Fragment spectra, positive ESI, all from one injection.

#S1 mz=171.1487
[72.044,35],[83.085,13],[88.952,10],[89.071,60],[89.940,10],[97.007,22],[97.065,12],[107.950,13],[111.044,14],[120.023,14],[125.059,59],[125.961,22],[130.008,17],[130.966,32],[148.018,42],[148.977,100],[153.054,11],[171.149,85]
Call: Ion formula C9H19N2O+; adduct and structure open. A better scan would help confirm this. Much of the strong signal is not assigned to this ion. tR 159 s.

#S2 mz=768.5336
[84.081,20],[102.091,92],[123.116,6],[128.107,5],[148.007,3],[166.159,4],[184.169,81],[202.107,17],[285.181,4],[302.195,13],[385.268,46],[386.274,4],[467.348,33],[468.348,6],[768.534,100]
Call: Small ions: 123.116 C9H15+, 102.091 C5H12NO+, 84.081 C5H10N+. Often a marker: 84.081 (lysine or pipecolate immonium); isomers are possible. tR 159 s.

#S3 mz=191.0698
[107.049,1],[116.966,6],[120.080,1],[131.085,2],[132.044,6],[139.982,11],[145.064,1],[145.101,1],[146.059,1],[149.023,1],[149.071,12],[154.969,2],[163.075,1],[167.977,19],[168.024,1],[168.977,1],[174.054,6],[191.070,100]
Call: Ion formula probably C11H11O3+. A better scan would help confirm this. tR 161 s.

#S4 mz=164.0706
[91.054,10] C7H7+ (C2H3NO2 lost),[94.065,14] C6H8N+ (C3H2O2 lost),[100.024,10],[104.049,31] C7H6N+ (C2H4O2 lost),[105.070,12] C8H9+ (CHNO2 lost),[116.966,9],[119.085,16],[123.044,19] C7H7O2+ (C2H3N lost),[134.060,9] C8H8NO+ (CH2O lost),[136.075,15] C8H10NO+ (CO lost),[139.982,23],[140.030,23],[140.982,16],[141.978,11],[146.060,21] C9H8NO+ (H2O lost),[147.044,36] C9H7O2+ (NH3 lost),[147.080,12],[164.070,100] C9H10NO2+ precursor
Call: Ion formula probably C9H10NO2+. A better scan would help confirm this. Confidence 0.64. tR 163 s.

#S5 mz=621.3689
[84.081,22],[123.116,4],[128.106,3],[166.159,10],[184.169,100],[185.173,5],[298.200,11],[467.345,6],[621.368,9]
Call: Small ions: 166.159 C11H20N+, 84.081 C5H10N+. Often a marker: 84.081 (lysine or pipecolate immonium); isomers are possible. Formula candidates: C28H53N4O11+ 0.13. tR 166 s.

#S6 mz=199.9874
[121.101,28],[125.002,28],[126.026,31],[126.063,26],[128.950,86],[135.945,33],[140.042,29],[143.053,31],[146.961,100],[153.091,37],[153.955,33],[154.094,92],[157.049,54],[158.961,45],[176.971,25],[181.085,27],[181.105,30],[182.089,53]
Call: Reads as iron adduct ion (FeC5H8N2O3+). A better scan would help confirm this. Confidence 0.93. tR 169 s.

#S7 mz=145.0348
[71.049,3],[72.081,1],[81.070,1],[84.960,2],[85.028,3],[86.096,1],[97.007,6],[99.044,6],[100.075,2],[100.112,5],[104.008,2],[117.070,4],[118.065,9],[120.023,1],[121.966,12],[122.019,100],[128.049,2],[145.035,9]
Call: Small ions: 99.044 C5H7O2+. tR 169 s.

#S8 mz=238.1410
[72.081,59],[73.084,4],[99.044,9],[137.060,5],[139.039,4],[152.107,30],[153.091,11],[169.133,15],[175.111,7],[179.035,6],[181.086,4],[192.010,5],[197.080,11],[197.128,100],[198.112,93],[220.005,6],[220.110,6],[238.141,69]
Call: Ion formula C11H21NNaO3+; adduct and structure open. This ion alone may not settle the call. tR 169 s.

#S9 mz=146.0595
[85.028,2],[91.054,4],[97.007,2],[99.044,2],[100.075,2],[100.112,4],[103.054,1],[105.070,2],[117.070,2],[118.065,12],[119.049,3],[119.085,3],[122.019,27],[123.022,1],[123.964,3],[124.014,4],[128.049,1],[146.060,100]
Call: Ion formula probably C9H8NO+. tR 170 s.

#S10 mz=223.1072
[101.042,10],[113.963,18],[131.974,10],[135.044,10] C8H7O2+ (C3H8N2O lost),[135.091,13] C8H11N2+ (C3H4O3 lost),[141.958,16],[145.075,38] C9H9N2+ (C2H6O3 lost),[149.023,10] C8H5O3+ (C3H10N2 lost),[159.969,30],[163.086,100] C9H11N2O+ (C2H4O2 lost),[163.122,48],[177.040,14],[178.122,15],[181.085,18] C10H13O3+ (CH2N2 lost),[200.972,10],[205.084,10],[205.098,11],[223.109,14] C11H15N2O3+ precursor
Call: Likely formula C11H14N2O3 ([M+H]+, ion C11H15N2O3+). Confidence 0.72. tR 171 s.

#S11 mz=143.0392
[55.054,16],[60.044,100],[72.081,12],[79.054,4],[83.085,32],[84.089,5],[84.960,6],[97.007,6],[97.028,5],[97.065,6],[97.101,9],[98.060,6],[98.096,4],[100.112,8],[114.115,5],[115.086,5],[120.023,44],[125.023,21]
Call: Small ions: 98.060 C5H8NO+, 97.065 C6H9O+, 55.054 C4H7+. tR 171 s.

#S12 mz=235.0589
[149.059,1] C9H9O2+ (C3H2O3 lost),[151.038,3] C8H7O3+ (C4H4O2 lost),[161.059,2] C10H9O2+ (C2H2O3 lost),[161.095,2],[174.067,1],[175.074,4],[185.059,2],[189.090,4],[190.061,1],[191.070,6] C11H11O3+ (CO2 lost),[193.049,19] C10H9O4+ (C2H2O lost),[198.054,3],[202.049,2],[207.064,2] C11H11O4+ (CO lost),[216.065,3],[217.050,3],[217.085,11],[235.059,100] C12H11O5+ precursor
Call: Likely formula C12H10O5 ([M+H]+, ion C12H11O5+). Confidence 0.74. tR 172 s.

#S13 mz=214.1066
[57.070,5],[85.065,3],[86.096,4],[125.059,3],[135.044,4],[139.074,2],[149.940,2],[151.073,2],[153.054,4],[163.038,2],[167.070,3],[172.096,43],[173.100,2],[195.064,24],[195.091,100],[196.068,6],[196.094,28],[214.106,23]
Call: Ion formula probably C10H16NO4+. tR 173 s.

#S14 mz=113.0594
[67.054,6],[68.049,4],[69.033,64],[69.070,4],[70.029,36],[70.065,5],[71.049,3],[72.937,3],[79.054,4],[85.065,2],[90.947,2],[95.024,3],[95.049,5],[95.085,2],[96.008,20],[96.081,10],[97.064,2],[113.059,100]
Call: Ion formula C6H9O2+; adduct and structure open. May be an in-source fragment. tR 174 s.

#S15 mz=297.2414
[67.054,52] C5H7+,[69.070,35] C5H9+,[71.085,61] C5H11+,[81.070,90] C6H9+,[93.069,40] C7H9+,[95.085,85] C7H11+,[97.101,35] C7H13+,[99.080,58] C6H11O+,[107.085,37] C8H11+,[109.101,56] C8H13+,[121.101,38],[125.096,33] C8H13O+,[151.038,45],[216.122,40],[232.928,62],[250.939,47],[279.086,100],[279.231,90] C18H31O2+ (H2O lost)
Call: Ion formula C18H33O3+; adduct and structure open. Confidence 1.00. tR 174 s.

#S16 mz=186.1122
[57.070,99] C4H9+,[67.054,17] C5H7+,[79.054,19] C6H7+,[81.070,59] C6H9+,[85.028,51] C4H5O2+,[85.065,12] C5H9O+,[93.070,28] C7H9+ (C2H7NO3 lost),[95.085,12] C7H11+ (C2H5NO3 lost),[102.055,78] C4H8NO2+ (C5H8O lost),[102.091,88] C5H12NO+ (C4H4O2 lost),[121.101,100],[122.104,22],[123.080,11] C8H11O+ (CH5NO2 lost),[123.116,16],[125.059,12] C7H9O2+ (C2H7NO lost),[144.021,34],[149.096,19],[167.106,57]
Call: Likely formula C9H15NO3 ([M+H]+, ion C9H16NO3+). Confidence 0.81. tR 175 s.
Ranked candidates for C9H15NO3 [M+H]+: CC(=O)CC(=O)NC(=O)CC(C)C (in silico) 7% | 2-methyl-N-(3-oxobutanoyl)butanamide, CCC(C)C(=O)NC(=O)CC(C)=O 6% | N-(3-oxobutanoyl)pentanamide, CCCCC(=O)NC(=O)CC(C)=O 4% | not listed 83%

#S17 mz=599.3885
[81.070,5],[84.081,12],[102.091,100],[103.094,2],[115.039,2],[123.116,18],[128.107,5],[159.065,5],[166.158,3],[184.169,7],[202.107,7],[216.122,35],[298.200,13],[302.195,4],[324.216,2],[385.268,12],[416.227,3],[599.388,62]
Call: Formula candidates: C31H55N2O9+ 0.65. If C31H55N2O9+: fragment formulas: 385.268 C20H37N2O5+, 302.195 C15H28NO5+, 298.200 C16H28NO4+, 216.122 C10H18NO4+, 202.107 C9H16NO4+, 184.169 C11H22NO+, 159.065 C7H11O4+, 128.107 C7H14NO+, 123.116 C9H15+, 102.091 C5H12NO+, 84.081 C5H10N+, 81.070 C6H9+. tR 176 s.

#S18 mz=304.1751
[69.033,4] C4H5O+,[81.070,2],[102.091,3],[113.059,100] C6H9O2+,[114.063,3],[123.117,2],[136.062,8],[163.072,5],[188.070,2],[191.070,10] C11H11O3+,[193.049,5],[217.049,2],[219.065,23],[221.044,19],[235.060,2],[245.044,3],[263.054,14],[304.179,6]
Call: Tentatively C=C(C)C(=O)OCCOCCOCCOC(=O)C(=C)C or a related isomer (C14H22O6, [M+NH4]+). Class: Carboxylic acids and derivatives. Confidence 0.52. tR 177 s.
Ranked candidates for C14H22O6 [M+NH4]+: C=C(C)C(=O)OCCOCCOCCOC(=O)C(=C)C 37% | not listed 63%

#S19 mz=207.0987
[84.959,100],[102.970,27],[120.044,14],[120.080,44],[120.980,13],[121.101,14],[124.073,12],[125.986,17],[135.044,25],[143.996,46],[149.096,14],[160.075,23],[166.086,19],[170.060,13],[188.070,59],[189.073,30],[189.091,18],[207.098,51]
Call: Small ions: 166.086 C9H12NO2+. tR 180 s.

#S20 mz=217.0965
[72.044,27] C3H6NO+,[100.039,100] C4H6NO2+,[118.065,32] C8H8N+ (C4H5NO2 lost),[121.064,6] C8H9O+ (C4H4N2O lost),[130.065,15] C9H8N+ (C3H5NO2 lost),[157.076,27] C10H9N2+ (C2H4O2 lost),[158.060,23] C10H8NO+ (C2H5NO lost),[159.064,3],[171.091,6] C11H11N2+ (CH2O2 lost),[175.086,61] C10H11N2O+ (C2H2O lost),[176.090,3],[176.971,6],[189.054,8],[194.982,3],[198.067,3],[199.085,5] C12H11N2O+ (H2O lost),[200.070,15] C12H10NO2+ (NH3 lost),[200.164,4]
Call: Tentatively N-Acetyl-beta-oxotryptamine, CC(=O)NCC(=O)c1c[nH]c2ccccc12 (C12H12N2O2, [M+H]+). Confidence 0.70. tR 180 s.
Ranked candidates for C12H12N2O2 [M+H]+: N-Acetyl-beta-oxotryptamine, CC(=O)NCC(=O)c1c[nH]c2ccccc12 70% | N-[(1S)-1-(1H-indol-3-yl)-2-oxoethyl]acetamide, CC(=O)NC(C=O)c1c[nH]c2ccccc12 4% | not listed 26%

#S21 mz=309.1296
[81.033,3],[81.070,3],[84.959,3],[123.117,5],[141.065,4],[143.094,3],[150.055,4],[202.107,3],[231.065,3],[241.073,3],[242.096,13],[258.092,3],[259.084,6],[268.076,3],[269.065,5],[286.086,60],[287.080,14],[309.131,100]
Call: Ion formula probably C14H22NaO6+. This ion alone may not settle the call. tR 181 s.

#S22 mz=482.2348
[81.070,2],[84.081,79] C5H10N+,[85.084,2],[110.096,5] C7H12N+,[115.039,3],[123.117,26] C9H15+,[133.049,2],[145.049,2],[166.159,48] C11H20N+,[167.162,3],[195.098,2],[255.159,2],[298.200,100] C16H28NO4+,[299.204,11],[328.211,44] C17H30NO5+,[329.215,4],[482.232,54] C22H37NNaO9+ precursor
Call: Likely formula C22H37NO9 ([M+Na]+, ion C22H37NNaO9+). This ion alone may not settle the call. Confidence 0.80. tR 181 s.

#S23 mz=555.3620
[58.065,58] C3H8N+,[81.070,8] C6H9+,[84.081,60] C5H10N+,[102.091,4] C5H12NO+,[110.096,5] C7H12N+,[115.038,5] C5H7O3+,[123.116,35] C9H15+,[140.143,30] C9H18N+,[159.065,12] C7H11O4+,[166.159,22] C11H20N+,[202.106,5] C9H16NO4+,[216.122,56] C10H18NO4+,[242.138,5] C12H20NO4+,[298.200,58] C16H28NO4+,[299.203,4],[341.241,8],[423.320,21] C24H43N2O4+,[555.362,100] C29H51N2O8+ precursor
Call: Likely formula C29H50N2O8 ([M+H]+, ion C29H51N2O8+). Confidence 0.90. tR 181 s.

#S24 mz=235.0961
[151.038,8] C8H7O3+ (C5H8O lost),[155.036,6],[161.096,15] C11H13O+ (C2H2O3 lost),[174.068,6],[175.075,19] C11H11O2+ (C2H4O2 lost),[177.054,9] C10H9O3+ (C3H6O lost),[185.059,7] C12H9O2+ (CH6O2 lost),[189.054,28] C11H9O3+ (C2H6O lost),[189.090,30] C12H13O2+ (CH2O2 lost),[191.070,17] C11H11O3+ (C2H4O lost),[193.049,100] C10H9O4+ (C3H6 lost),[194.053,6],[207.065,12] C11H11O4+ (C2H4 lost),[216.065,6],[216.100,7],[217.049,58],[217.084,69],[235.097,48] C13H15O4+ precursor
Call: Likely formula C13H14O4 ([M+H]+, ion C13H15O4+). Confidence 0.80. tR 182 s.

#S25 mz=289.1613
[151.072,78],[152.070,2],[165.088,100],[166.092,3],[195.098,93] C7H11N6O+ (C3H10O3 lost),[196.102,4],[227.124,5] C8H15N6O2+ (C2H6O2 lost),[257.135,4],[271.059,2],[275.145,1]
Call: Ion formula C10H21N6O4+; adduct and structure open. Class: Organooxygen compounds. Confidence 0.95. tR 184 s.

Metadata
Sample origin: Alternaria
Mass spectrometer: Q Exactive
Study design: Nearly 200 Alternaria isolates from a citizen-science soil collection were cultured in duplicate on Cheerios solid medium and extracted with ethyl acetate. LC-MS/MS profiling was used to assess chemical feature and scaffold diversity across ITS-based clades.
Sample metadata: time: 3 weeks; method: C18 reverse phase, positive ESI, Q Exactive; material: fungal culture extract; extract: ethyl acetate
Study: Chemical and Genetic Fungal Diversity
Tags: LCMS, ALTERNARIA
